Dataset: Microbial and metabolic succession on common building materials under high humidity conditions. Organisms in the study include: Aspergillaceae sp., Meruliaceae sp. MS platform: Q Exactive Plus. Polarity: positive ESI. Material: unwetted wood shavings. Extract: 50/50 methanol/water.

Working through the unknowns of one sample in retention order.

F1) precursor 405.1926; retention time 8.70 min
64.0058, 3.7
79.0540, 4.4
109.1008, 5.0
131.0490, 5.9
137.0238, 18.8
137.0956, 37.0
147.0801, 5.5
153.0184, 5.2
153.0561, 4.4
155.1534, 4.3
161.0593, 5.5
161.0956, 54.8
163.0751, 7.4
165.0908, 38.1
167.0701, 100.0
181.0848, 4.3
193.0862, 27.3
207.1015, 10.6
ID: Best ion formula, uncertain: C22H29O7+. A better scan would help confirm this.
Chance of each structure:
  30% COc1cc(CCC(=O)CC(O)CCc2cc(OC)c(O)c(OC)c2)ccc1O as [M+H]+
  6% COc1cc(CCC2CC(O)CC(c3cc(OC)c(O)c(OC)c3)O2)ccc1O as [M+H]+
  3% 5,5'-Dimethoxysecoisolariciresinol, COc1cc(CC(CO)C(CO)Cc2cc(OC)c(O)c(OC)c2)cc(OC)c1O as [M+H-H2O]+
  61% other
Assigned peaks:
  207.1015 = C12H15O3+
  193.0862 = C11H13O3+
  181.0848 = C10H13O3+
  167.0701 = C9H11O3+
  165.0908 = C10H13O2+
  163.0751 = C10H11O2+
  161.0956 = C11H13O+
  161.0593 = C10H9O2+
  153.0184 = C7H5O4+
  147.0801 = C10H11O+
  137.0956 = C9H13O+
  137.0238 = C7H5O3+
  131.0490 = C9H7O+
  109.1008 = C8H13+
  79.0540 = C6H7+

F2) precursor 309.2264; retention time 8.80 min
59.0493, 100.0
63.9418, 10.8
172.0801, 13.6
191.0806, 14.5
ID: Tentatively PPG (5), CC(O)COC(C)COC(C)COC(C)COC(C)CO (C15H32O6, [M+H]+). Class: Organooxygen compounds.
Chance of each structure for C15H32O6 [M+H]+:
  60% PPG (5), CC(O)COC(C)COC(C)COC(C)COC(C)CO
  5% CC(O)COC(C)COCC(C)OCC(C)OCC(C)O
  5% CC(O)COCC(C)OC(C)COCC(C)OC(C)CO
  30% other
Assigned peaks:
  59.0493 = C3H7O+

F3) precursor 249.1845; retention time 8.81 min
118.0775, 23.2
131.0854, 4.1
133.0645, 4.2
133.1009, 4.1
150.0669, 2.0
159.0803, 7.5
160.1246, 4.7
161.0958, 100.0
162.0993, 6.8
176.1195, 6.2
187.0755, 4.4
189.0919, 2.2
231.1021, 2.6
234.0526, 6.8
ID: C16H25O2+; most likely C16H24O2 as [M+H]+. No structure assigned.
Assigned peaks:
  161.0958 = C11H13O+
  133.1009 = C10H13+
  133.0645 = C9H9O+
  131.0854 = C10H11+
  118.0775 = C9H10+•

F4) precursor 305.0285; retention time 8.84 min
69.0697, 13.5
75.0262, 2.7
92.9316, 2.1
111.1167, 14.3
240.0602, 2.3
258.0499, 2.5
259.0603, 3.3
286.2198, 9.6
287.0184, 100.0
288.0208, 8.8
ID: Best ion formula, uncertain: C14H9O8+.
Chance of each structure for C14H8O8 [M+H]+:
  6% O=C(O)c1c(O)c(O)cc2oc3cc(O)cc(O)c3c(=O)c12 (in silico)
  4% naphthalene-1,4,5,8-tetracarboxylic acid, O=C(O)c1ccc(C(=O)O)c2c(C(=O)O)ccc(C(=O)O)c12
  90% other

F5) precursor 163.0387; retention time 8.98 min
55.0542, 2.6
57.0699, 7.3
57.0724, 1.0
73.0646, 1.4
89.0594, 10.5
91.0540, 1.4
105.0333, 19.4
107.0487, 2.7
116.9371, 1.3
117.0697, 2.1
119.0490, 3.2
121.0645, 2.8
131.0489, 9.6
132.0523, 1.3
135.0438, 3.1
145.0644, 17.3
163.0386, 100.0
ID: The ion is C9H7O3+. A better scan would help confirm this.

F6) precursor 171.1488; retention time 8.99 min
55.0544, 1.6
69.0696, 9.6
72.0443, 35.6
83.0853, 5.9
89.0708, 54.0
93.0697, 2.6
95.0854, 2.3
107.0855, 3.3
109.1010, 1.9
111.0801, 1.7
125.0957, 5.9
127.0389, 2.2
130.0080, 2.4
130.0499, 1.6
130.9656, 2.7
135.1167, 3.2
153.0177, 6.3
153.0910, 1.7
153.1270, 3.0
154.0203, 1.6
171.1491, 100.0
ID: Tentatively 3-Cyclohexyl-1,1-dimethylurea, CN(C)C(=O)NC1CCCCC1 or a related isomer (C9H18N2O, [M+H]+).
Chance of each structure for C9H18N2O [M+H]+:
  30% 3-Cyclohexyl-1,1-dimethylurea, CN(C)C(=O)NC1CCCCC1
  70% other
Assigned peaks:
  171.1491 = C9H19N2O+ (precursor)
  125.0957 = C8H13O+
  107.0855 = C8H11+
  95.0854 = C7H11+
  93.0697 = C7H9+
  89.0708 = C3H9N2O+
  83.0853 = C6H11+
  72.0443 = C3H6NO+
  69.0696 = C5H9+

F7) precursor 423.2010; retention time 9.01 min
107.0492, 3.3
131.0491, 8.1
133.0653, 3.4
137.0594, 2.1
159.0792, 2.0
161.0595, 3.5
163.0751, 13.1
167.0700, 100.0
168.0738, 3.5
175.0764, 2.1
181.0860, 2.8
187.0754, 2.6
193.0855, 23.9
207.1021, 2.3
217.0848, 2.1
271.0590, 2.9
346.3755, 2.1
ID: Tentatively 5,5'-Dimethoxysecoisolariciresinol, COc1cc(CC(CO)C(CO)Cc2cc(OC)c(O)c(OC)c2)cc(OC)c1O (C22H30O8, [M+H]+). Class: Dibenzylbutane lignans.
Chance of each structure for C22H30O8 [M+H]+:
  54% 5,5'-Dimethoxysecoisolariciresinol, COc1cc(CC(CO)C(CO)Cc2cc(OC)c(O)c(OC)c2)cc(OC)c1O
  4% COc1cc(CC(O)C(O)CC(O)CCc2cc(OC)c(O)c(OC)c2)ccc1O
  42% other
Assigned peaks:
  193.0855 = C11H13O3+
  167.0700 = C9H11O3+
  163.0751 = C10H11O2+
  131.0491 = C9H7O+

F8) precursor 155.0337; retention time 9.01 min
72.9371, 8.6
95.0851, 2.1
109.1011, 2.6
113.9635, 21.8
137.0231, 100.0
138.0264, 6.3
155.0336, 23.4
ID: Tentatively 2,5-dihydroxybenzoic acid, O=C(O)c1cc(O)ccc1O or a related isomer (C7H6O4, [M+H]+). Class: Benzene and substituted derivatives.
Chance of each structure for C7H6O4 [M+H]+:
  5% 2,5-dihydroxybenzoic acid, O=C(O)c1cc(O)ccc1O
  5% 2,3-Dihydroxybenzoic acid, O=C(O)c1cccc(O)c1O
  90% other
Assigned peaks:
  155.0336 = C7H7O4+ (precursor)
  137.0231 = C7H5O3+

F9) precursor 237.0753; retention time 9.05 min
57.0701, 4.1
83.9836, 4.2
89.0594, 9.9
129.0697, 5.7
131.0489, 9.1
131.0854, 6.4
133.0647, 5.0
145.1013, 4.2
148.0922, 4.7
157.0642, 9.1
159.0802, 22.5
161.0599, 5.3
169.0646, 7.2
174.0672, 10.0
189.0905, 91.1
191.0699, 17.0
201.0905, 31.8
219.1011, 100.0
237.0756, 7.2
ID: Best ion formula, uncertain: C12H13O5+.

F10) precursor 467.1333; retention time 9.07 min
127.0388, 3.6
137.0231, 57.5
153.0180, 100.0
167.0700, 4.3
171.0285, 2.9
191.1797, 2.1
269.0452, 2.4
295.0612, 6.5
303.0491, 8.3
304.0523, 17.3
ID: Best ion formula, uncertain: C25H23O9+.
Chance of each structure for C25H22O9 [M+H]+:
  17% Neosilyhermin B, COc1cc(C2Oc3c(O)ccc(C4CC(=O)c5c(O)cc(O)cc5O4)c3C2CO)ccc1O
  83% other
Assigned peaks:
  303.0491 = C15H11O7+
  167.0700 = C9H11O3+
  153.0180 = C7H5O4+
  137.0231 = C7H5O3+

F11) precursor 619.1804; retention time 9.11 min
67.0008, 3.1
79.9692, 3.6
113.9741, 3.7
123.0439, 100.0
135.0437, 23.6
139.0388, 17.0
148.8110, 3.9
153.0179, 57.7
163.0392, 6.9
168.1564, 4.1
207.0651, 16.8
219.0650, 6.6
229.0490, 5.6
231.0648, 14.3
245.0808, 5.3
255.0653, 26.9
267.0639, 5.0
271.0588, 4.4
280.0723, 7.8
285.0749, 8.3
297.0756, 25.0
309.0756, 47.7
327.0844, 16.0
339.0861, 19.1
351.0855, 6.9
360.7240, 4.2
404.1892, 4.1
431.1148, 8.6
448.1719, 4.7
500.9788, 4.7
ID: C33H31O12+; most likely C33H30O12 as [M+H]+. No structure assigned. Class: Flavonoids.
Chance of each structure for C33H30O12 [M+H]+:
  48% CC1(C)OC2Cc3c(O)cc(O)c(C4c5c(O)cc(O)cc5OC(c5ccc(O)c(O)c5)C4O)c3OC2c2cc(O)c(O)cc21
  52% other
Assigned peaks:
  351.0855 = C20H15O6+
  339.0861 = C19H15O6+
  327.0844 = C18H15O6+
  309.0756 = C18H13O5+
  297.0756 = C17H13O5+
  285.0749 = C16H13O5+
  271.0588 = C15H11O5+
  267.0639 = C16H11O4+
  255.0653 = C15H11O4+
  245.0808 = C14H13O4+
  231.0648 = C13H11O4+
  229.0490 = C13H9O4+
  219.0650 = C12H11O4+
  207.0651 = C11H11O4+
  163.0392 = C9H7O3+
  153.0179 = C7H5O4+
  139.0388 = C7H7O3+
  135.0437 = C8H7O2+
  123.0439 = C7H7O2+

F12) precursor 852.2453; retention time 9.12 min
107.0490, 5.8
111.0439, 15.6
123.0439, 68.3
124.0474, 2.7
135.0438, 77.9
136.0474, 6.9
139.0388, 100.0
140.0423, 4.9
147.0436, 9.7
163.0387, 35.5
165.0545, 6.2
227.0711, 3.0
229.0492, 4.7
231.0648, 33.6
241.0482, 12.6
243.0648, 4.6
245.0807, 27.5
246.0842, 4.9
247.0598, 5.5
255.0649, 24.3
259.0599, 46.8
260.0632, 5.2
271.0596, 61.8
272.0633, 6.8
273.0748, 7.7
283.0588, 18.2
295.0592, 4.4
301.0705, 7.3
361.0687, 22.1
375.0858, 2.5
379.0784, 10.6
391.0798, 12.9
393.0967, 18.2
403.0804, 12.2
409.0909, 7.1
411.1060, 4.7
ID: Small ions: 139.0388 C7H7O3+, 123.0439 C7H7O2+, 111.0439 C6H7O2+, 107.0490 C7H7O+.

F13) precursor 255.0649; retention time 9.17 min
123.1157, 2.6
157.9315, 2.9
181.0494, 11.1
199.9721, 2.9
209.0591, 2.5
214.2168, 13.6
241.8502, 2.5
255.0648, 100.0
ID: The ion is C15H11O4+. A better scan would help confirm this.

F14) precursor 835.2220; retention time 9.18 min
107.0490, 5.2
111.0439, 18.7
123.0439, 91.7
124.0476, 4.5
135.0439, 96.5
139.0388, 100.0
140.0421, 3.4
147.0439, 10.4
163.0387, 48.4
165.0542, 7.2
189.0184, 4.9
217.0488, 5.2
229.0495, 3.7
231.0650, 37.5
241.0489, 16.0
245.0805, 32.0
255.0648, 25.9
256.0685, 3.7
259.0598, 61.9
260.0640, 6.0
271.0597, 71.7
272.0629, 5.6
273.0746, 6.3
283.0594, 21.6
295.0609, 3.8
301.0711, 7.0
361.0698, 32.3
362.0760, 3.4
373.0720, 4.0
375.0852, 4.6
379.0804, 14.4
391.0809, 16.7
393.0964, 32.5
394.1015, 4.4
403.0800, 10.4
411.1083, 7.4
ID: Tentatively Oc1ccc(C2c3c(O)c(C4c5ccc(O)cc5OC(c5ccc(O)c(O)c5)C4O)c4c(c3OC(c3ccc(O)c(O)c3)C2O)CC(O)C(c2ccc(O)c(O)c2)O4)c(O)c1 or a related isomer (C45H38O16, [M+H]+). Class: Flavonoids.
Chance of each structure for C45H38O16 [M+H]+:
  7% Fisetinidol-(4beta->8)-catechin-(6->4beta)-ent-fisetinidol, Oc1ccc2c(c1)OC(c1ccc(O)c(O)c1)C(O)C2c1c(O)c2c(c(C3c4ccc(O)cc4OC(c4ccc(O)c(O)c4)C3O)c1O)OC(c1ccc(O)c(O)c1)C(O)C2
  4% Oc1ccc(C2c3c(O)c(C4c5ccc(O)cc5OC(c5ccc(O)c(O)c5)C4O)c4c(c3OC(c3ccc(O)c(O)c3)C2O)CC(O)C(c2ccc(O)c(O)c2)O4)c(O)c1
  89% other
Assigned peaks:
  411.1083 = C22H19O8+
  403.0800 = C23H15O7+
  393.0964 = C22H17O7+
  391.0809 = C22H15O7+
  379.0804 = C21H15O7+
  375.0852 = C22H15O6+
  373.0720 = C22H13O6+
  361.0698 = C21H13O6+
  301.0711 = C16H13O6+
  283.0594 = C16H11O5+
  273.0746 = C15H13O5+
  271.0597 = C15H11O5+
  259.0598 = C14H11O5+
  255.0648 = C15H11O4+
  245.0805 = C14H13O4+
  241.0489 = C14H9O4+
  231.0650 = C13H11O4+
  217.0488 = C12H9O4+
  165.0542 = C9H9O3+
  163.0387 = C9H7O3+
  147.0439 = C9H7O2+
  139.0388 = C7H7O3+
  135.0439 = C8H7O2+
  123.0439 = C7H7O2+
  111.0439 = C6H7O2+
  107.0490 = C7H7O+

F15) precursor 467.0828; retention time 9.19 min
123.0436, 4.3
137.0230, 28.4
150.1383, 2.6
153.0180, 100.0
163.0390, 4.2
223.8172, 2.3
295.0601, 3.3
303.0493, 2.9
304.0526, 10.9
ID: Best ion formula, uncertain: C20H19O13+.
Assigned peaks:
  163.0390 = C9H7O3+
  153.0180 = C7H5O4+
  137.0230 = C7H5O3+
  123.0436 = C7H7O2+
